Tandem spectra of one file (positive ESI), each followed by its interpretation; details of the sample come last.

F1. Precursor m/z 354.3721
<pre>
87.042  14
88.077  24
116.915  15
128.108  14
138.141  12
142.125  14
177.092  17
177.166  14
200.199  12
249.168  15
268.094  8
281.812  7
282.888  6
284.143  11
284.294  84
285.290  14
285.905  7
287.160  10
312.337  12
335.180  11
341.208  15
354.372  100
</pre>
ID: Tentatively N-undecyldodecanamide, CCCCCCCCCCCNC(=O)CCCCCCCCCCC or a related isomer (C23H47NO, [M+H]+). RT 10.3 min.
Fragment ions: 354.372: C23H48NO+ (precursor) | 284.294: C18H38NO+ (loss of C5H10) | 200.199: C12H26NO+ | 128.108: C7H14NO+ | 88.077: C4H10NO+
Possible structures for C23H47NO [M+H]+ (probability): amylamine-C18:0, CCCCCCCCCCCCCCCCCC(=O)NCCCCC (0.11) | N-undecyldodecanamide, CCCCCCCCCCCNC(=O)CCCCCCCCCCC (0.06) | none of these (0.83)

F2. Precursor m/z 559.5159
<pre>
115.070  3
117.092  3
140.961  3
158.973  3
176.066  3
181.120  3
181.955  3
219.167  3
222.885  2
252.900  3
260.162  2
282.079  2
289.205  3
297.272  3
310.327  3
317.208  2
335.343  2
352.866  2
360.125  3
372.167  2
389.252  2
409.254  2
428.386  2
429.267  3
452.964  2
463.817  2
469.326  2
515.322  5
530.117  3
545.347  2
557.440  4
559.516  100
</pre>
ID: Ion formula probably C34H68N2NaO2+. Another ion of the same compound would help confirm this. RT 10.6 min.

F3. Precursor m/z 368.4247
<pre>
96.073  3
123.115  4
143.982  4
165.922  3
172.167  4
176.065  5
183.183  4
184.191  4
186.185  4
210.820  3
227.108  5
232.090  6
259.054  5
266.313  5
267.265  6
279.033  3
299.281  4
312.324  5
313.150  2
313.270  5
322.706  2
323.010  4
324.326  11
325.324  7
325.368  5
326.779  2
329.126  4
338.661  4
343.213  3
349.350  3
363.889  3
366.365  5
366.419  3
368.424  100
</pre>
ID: Ion formula probably C25H54N+. RT 10.8 min.

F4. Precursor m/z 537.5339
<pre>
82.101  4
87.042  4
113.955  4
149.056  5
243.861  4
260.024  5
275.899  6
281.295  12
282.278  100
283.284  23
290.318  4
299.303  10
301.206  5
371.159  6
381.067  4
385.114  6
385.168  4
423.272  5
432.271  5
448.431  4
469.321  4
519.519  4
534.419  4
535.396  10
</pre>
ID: Ion C34H69N2O2+, likely [M+H]+ of C34H68N2O2; structure open. RT 10.8 min.
Fragment ions: 519.519: C34H67N2O+ (loss of H2O) | 299.303: C18H39N2O+ | 282.278: C18H36NO+ | 281.295: C18H37N2+
Possible structures for C34H68N2O2 [M+H]+ (probability): N-[2-(hexadecanoylamino)ethyl]hexadecanamide, CCCCCCCCCCCCCCCC(=O)NCCNC(=O)CCCCCCCCCCCCCCC (0.29) | 2-hexyl-N-[2-(2-hexyldecanoylamino)ethyl]decanamide, CCCCCCCCC(CCCCCC)C(=O)NCCNC(=O)C(CCCCCC)CCCCCCCC (0.05) | none of these (0.66)

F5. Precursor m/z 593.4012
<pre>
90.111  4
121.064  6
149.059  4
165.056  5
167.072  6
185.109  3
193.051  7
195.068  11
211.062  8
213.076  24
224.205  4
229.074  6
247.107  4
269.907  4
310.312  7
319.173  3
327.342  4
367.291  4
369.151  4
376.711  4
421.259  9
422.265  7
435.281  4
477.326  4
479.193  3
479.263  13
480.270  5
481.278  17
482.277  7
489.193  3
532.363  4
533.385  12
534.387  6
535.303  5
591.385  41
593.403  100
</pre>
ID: Ion formula probably C32H58NaO8+. RT 10.1 min.

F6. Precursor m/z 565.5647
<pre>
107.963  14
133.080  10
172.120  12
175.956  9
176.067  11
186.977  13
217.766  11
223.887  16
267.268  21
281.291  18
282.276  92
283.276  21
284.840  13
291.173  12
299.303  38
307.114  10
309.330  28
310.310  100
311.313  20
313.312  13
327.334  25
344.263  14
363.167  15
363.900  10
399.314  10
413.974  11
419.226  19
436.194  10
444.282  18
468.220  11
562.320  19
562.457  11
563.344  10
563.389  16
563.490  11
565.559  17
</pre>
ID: Ion formula probably C36H73N2O2+. RT 10.4 min.

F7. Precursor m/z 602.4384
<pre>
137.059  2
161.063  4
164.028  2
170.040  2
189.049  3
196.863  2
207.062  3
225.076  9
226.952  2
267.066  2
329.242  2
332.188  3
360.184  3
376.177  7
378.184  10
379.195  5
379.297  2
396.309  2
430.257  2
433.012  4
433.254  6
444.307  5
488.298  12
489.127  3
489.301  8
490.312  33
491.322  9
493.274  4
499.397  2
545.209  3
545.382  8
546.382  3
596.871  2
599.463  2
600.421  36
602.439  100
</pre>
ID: Ion formula probably C34H61NNaO6+. A better scan would help confirm this. RT 10.3 min.
Fragment ions: 602.439: C34H61NNaO6+ (precursor) | 545.382: C31H54NaO6+ (loss of C3H7N) | 490.312: C26H45NNaO6+ | 488.298: C26H43NNaO6+ | 444.307: C25H43NNaO4+ | 433.254: C23H38NaO6+ | 430.257: C23H37NNaO5+ | 379.297: C25H40NaO+ | 378.184: C18H29NNaO6+ | 329.242: C20H34NaO2+ | 225.076: C11H13O5+ | 207.062: C9H12NaO4+ | 137.059: C8H9O2+

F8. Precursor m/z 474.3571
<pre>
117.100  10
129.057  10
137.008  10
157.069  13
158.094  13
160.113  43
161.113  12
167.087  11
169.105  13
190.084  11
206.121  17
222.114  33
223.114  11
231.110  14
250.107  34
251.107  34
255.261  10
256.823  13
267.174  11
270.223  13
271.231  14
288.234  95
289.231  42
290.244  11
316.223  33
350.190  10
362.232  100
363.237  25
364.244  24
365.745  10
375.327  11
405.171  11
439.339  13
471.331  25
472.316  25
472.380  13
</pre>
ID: Ion formula probably C29H48NO4+. A better scan would help confirm this. RT 10.4 min.
Fragment ions: 375.327: C25H43O2+ (loss of C4H5NO2) | 364.244: C21H34NO4+ | 362.232: C21H32NO4+ | 288.234: C19H30NO+ | 270.223: C19H28N+ | 251.107: C17H15O2+ | 250.107: C13H16NO4+ | 190.084: C11H12NO2+ | 160.113: C11H14N+

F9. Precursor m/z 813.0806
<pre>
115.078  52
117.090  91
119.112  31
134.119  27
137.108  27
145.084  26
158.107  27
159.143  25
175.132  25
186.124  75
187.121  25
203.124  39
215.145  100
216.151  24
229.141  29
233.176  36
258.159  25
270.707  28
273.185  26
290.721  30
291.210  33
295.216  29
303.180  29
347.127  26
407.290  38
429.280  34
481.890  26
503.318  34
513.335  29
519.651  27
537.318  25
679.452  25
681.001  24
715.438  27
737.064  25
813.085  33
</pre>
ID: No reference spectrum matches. No formula scored well. Low-mass fragments fit 137.108 C8H13N2+. RT 10.3 min.

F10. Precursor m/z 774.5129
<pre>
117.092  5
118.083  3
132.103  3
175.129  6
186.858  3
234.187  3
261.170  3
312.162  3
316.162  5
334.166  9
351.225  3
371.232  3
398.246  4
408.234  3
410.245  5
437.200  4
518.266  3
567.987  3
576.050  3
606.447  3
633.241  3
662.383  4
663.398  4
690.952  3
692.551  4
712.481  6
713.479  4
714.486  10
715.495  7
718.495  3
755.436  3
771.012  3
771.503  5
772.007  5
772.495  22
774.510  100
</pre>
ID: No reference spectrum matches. No formula scored well. Neutral losses: C2H4O2 to 714.486. Low-mass fragments fit 117.092 C6H13O2+. RT 10.2 min.

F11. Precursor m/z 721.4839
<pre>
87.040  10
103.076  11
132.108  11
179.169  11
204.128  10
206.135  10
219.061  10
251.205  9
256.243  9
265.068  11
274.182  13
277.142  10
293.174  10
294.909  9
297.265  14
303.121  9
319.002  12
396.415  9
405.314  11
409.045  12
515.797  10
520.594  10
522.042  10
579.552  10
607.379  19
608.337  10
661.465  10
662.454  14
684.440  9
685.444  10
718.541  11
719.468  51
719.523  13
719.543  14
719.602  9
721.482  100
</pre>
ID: Ion formula probably C39H71NaO8P+. Another ion of the same compound would help confirm this. RT 10.7 min.

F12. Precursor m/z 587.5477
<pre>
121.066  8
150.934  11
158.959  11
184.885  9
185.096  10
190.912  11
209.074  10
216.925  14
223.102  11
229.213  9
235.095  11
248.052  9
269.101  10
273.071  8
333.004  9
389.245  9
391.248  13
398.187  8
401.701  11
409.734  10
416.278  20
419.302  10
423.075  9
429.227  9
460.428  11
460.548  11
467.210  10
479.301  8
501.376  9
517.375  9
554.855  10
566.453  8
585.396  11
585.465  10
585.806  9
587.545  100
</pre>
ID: Ion formula probably C36H72N2NaO2+. Another ion of the same compound would help confirm this. RT 10.4 min.

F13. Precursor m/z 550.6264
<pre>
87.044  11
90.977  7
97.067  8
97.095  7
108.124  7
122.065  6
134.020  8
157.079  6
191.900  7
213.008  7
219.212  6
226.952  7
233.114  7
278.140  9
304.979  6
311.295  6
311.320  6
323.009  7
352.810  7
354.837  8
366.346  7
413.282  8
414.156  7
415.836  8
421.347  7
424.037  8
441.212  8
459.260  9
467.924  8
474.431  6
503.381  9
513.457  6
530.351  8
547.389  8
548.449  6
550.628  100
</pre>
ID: Ion formula probably C38H80N+. A better scan would help confirm this. RT 10.6 min.

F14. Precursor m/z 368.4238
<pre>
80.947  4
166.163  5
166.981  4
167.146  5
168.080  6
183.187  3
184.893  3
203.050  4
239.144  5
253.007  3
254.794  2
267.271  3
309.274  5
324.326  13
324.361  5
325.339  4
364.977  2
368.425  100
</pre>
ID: Ion formula probably C25H54N+. A better scan would help confirm this. RT 10.3 min.

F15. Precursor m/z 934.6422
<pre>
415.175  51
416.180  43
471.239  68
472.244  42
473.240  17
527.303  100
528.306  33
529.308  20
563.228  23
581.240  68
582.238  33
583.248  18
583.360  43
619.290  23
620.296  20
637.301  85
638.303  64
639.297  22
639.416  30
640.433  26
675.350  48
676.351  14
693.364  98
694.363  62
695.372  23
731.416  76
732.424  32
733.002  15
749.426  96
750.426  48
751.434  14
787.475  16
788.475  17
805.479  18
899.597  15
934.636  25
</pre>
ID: Ion formula probably C56H88NO10+. Another ion of the same compound would help confirm this. RT 10.1 min.
Fragment ions: 934.636: C56H88NO10+ (precursor) | 899.597: C56H83O9+ (loss of H2O + NH3) | 749.426: C44H61O10+ | 695.372: C40H55O10+ | 693.364: C40H53O10+ | 640.433: C42H58NO4+ | 637.301: C36H45O10+ | 583.360: C35H51O7+ | 581.240: C32H37O10+ | 415.175: C23H27O7+

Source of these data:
Species: Pseudomonas aeruginosa
Acquired on: maXis
Preparation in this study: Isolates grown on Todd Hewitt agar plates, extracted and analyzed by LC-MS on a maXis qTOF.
Medium: Todd Hewitt agar
Material: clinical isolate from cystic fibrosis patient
Dataset: CF Strains Todd Hewitt Agar
Keywords: Cystic fibrosis, bacterial isolates
